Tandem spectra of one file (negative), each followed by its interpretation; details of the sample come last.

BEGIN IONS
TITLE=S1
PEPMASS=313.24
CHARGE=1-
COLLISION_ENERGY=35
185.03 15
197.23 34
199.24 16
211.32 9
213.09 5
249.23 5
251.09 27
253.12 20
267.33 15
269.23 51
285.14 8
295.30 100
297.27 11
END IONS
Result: Tentative composition C18H33O4-. The call may need more than this one scan. Retention time: 86.6 min.

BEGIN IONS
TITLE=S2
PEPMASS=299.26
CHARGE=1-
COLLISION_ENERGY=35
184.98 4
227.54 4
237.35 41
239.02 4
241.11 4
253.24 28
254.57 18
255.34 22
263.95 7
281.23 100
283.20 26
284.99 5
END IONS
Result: Tentative composition C18H35O3-. The call may need more than this one scan. Retention time: 86.7 min.

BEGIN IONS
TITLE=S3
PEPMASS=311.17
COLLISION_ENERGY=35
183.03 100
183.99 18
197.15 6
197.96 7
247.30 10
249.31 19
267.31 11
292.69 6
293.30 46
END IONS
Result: Tentative composition C17H27O3S-. The call may need more than this one scan. Retention time: 87.2 min.

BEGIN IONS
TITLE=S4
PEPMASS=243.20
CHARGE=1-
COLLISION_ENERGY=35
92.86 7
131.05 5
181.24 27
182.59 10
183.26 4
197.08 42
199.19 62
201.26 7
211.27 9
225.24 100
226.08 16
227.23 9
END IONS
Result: Tentative composition C14H27O3-. The call may need more than this one scan. Retention time: 87.4 min.

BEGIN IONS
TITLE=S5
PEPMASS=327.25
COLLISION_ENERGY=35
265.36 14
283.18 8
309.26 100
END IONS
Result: Tentative composition C19H35O4-. The call may need more than this one scan. Retention time: 87.7 min.

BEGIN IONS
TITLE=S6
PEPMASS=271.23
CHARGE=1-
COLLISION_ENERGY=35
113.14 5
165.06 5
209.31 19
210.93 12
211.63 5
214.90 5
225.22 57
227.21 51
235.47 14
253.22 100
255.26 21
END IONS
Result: Tentative composition C16H31O3-. The call may need more than this one scan. Retention time: 88.2 min.

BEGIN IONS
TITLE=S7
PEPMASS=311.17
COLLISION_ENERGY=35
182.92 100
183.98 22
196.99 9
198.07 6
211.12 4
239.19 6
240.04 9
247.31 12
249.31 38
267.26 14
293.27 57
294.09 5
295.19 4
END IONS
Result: Tentative composition C17H27O3S-. The call may need more than this one scan. Retention time: 88.2 min.

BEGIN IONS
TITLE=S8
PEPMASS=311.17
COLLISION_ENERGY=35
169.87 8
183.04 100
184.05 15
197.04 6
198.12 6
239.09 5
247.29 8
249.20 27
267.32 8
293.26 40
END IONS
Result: Tentative composition C17H27O3S-. The call may need more than this one scan. Retention time: 88.6 min.

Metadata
MS platform: LTQ-FT (Thermo Fisher Scientific)
This injection: a blank or control run
Project: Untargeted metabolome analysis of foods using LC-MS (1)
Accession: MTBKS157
